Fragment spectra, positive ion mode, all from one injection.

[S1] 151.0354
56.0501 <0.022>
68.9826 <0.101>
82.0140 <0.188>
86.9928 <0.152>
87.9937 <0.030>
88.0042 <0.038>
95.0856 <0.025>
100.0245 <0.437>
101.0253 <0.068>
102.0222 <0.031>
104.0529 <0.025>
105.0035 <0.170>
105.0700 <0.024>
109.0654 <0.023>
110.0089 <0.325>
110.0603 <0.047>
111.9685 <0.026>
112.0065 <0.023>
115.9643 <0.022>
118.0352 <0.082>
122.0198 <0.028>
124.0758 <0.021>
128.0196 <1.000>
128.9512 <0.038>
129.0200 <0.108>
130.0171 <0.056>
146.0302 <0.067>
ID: Probably not a sample metabolite as such: magnesium adduct ion, MgC5H7N2O2+. Confidence 0.79. Retention 117 s.

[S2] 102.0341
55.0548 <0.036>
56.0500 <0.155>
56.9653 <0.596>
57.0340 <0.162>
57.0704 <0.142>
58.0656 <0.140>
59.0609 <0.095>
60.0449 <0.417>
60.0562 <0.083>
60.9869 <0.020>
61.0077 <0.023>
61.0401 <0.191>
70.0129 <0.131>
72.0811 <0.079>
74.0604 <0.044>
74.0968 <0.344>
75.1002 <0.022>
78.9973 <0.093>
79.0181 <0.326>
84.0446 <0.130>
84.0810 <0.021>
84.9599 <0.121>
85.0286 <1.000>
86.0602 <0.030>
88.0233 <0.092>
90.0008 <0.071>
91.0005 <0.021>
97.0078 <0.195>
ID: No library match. No confident formula. Retention 118 s.

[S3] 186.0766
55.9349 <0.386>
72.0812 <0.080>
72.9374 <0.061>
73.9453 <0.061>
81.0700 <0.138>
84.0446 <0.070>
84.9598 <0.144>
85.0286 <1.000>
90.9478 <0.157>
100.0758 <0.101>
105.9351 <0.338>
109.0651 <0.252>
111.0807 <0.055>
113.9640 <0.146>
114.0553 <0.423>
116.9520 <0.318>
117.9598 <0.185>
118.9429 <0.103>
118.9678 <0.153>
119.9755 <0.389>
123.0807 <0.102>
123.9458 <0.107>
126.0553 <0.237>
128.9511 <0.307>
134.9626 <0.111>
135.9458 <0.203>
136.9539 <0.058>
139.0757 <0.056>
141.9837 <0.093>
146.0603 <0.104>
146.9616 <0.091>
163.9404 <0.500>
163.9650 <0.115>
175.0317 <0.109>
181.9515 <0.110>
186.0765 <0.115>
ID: Best ion formula, uncertain: C8H12NO4+. The call may need more than this one scan. Much of the strong signal is not assigned to this ion. Retention 118 s.

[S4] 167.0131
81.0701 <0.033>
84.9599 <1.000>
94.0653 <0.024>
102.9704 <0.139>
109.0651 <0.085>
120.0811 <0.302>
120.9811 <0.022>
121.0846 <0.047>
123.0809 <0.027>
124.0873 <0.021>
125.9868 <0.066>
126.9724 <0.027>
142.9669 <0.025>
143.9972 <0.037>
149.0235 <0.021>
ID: Probably not a sample metabolite as such: calcium adduct ion, CaC5H7N2O2+. Confidence 0.86. Retention 119 s.

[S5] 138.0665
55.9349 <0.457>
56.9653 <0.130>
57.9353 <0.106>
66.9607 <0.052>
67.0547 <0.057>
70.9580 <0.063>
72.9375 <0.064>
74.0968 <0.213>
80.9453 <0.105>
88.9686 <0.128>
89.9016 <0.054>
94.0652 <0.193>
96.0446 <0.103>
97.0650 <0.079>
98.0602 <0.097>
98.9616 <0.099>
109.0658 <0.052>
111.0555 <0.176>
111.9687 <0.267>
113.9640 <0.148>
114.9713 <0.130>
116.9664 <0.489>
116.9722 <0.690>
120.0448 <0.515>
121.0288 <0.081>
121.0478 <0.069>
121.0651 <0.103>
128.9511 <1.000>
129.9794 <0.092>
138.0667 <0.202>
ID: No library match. No confident formula. Precursor loses HCN to 111.0555. Fragments with one fitting formula: 121.0651 C8H9O+, 111.0555 C5H7N2O+, 97.0650 C6H9O+, 96.0446 C5H6NO+, 94.0652 C6H8N+, 74.0968 C4H12N+, 67.0547 C5H7+. Retention 122 s.

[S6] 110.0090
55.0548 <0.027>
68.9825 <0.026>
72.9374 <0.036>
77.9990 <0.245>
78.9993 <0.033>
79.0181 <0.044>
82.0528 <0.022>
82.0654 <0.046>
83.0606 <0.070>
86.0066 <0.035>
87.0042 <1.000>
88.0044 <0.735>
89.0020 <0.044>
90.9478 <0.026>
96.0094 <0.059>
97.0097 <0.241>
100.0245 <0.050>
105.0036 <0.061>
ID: Probably not a sample metabolite as such: magnesium adduct ion, MgC3H4NO2+. This scan alone may not settle the call. Confidence 0.92. Retention 125 s.

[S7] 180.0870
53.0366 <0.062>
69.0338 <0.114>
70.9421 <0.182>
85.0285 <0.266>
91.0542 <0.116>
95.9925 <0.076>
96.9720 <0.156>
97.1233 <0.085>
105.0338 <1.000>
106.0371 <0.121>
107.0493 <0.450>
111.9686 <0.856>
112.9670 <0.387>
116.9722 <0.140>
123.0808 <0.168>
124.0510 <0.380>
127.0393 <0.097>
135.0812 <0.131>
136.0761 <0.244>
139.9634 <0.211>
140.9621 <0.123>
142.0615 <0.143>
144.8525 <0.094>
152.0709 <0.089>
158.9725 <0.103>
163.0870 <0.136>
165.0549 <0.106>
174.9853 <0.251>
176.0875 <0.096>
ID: Best ion formula, uncertain: C6H14NO5+. This scan alone may not settle the call. Much of the strong signal is not assigned to this ion. Retention 126 s.

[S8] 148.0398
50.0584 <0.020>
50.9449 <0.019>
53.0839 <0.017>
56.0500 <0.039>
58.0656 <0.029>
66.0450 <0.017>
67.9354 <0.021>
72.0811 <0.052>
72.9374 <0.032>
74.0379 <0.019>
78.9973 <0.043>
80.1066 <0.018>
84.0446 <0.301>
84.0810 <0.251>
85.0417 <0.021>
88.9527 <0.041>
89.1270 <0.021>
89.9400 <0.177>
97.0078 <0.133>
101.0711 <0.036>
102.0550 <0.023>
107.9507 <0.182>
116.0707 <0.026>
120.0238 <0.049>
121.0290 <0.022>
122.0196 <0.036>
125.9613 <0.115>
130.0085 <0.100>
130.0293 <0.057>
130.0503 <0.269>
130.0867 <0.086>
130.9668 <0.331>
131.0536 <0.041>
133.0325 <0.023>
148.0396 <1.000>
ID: Best ion formula, uncertain: C8H6NO2+. The call may need more than this one scan. Retention 127 s.

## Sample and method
Source: Homo sapiens
Acquired on: Q Exactive
Study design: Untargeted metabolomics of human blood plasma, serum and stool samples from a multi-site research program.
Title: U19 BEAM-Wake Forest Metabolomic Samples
